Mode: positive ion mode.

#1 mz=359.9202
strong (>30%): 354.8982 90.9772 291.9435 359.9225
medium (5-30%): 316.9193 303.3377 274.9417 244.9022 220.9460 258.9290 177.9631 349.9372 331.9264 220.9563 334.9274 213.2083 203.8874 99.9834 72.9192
Reads as inorganic or metal-containing ion. RT 0.7 min.

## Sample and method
Listed for the study as a whole: Synechococcus, environmental samples
MS platform: Orbitrap QExactive HF
Preparation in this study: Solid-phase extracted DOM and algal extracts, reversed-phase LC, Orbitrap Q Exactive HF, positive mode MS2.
Material: mixture of algal extract and marine DOM
Study: DOM Interlab-LCMS 2021 - lab15
